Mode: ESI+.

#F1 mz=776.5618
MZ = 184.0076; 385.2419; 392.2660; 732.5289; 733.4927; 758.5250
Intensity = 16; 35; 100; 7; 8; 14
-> Tentative composition C45H79NO7P+. A better scan would help confirm this. Observed at 21.8 min.

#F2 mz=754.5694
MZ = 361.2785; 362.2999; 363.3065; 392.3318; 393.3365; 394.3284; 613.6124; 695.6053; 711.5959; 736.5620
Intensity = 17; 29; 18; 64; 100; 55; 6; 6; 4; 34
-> Tentative composition C43H79NO7P+. The selected precursor is its M+2 isotope peak. Observed at 22.1 min.

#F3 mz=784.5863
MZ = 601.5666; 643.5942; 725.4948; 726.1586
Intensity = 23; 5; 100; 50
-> Tentative composition C42H84NNaO8P+. A better scan would help confirm this. Observed at 22.2 min.

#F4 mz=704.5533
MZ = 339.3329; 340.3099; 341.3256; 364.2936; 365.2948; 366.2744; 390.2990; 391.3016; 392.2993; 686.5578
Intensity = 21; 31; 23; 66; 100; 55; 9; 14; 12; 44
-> Tentative composition C39H77NO7P+. The selected precursor is its M+2 isotope peak. Observed at 21.9 min.

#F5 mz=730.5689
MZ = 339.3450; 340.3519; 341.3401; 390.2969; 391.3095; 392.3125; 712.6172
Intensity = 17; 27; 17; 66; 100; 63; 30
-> Tentative composition C41H79NO7P+. The selected precursor is its M+2 isotope peak. Observed at 22.0 min.

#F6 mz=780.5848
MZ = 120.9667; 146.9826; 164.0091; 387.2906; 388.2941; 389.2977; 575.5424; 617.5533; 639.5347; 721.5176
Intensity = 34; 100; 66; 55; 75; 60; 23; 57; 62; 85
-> Formula: undetermined. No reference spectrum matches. Observed at 22.1 min.

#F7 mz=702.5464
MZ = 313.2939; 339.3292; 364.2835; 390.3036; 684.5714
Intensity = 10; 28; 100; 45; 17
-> The ion is C39H77NO7P+. A better scan would help confirm this. Some main peaks are unassigned, so the spectrum may be mixed. Observed at 21.9 min.

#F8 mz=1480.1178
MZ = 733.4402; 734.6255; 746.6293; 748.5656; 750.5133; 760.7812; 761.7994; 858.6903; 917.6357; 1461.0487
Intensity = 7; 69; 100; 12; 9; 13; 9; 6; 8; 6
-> Tentative composition C84H157N2O14P2+. Another ion of the same compound would help confirm this. Some main peaks are unassigned, so the spectrum may be mixed. Observed at 22.1 min.

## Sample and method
Sample origin: Homo sapiens
Instrument: LTQ Orbitrap Velos
Study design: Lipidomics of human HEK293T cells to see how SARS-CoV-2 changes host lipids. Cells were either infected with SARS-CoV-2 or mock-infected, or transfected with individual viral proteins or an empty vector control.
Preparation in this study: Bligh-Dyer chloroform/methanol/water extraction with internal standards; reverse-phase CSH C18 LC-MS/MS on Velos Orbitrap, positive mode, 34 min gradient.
Run details: time: 48 h; material: cells; strain: HEK293T
Study: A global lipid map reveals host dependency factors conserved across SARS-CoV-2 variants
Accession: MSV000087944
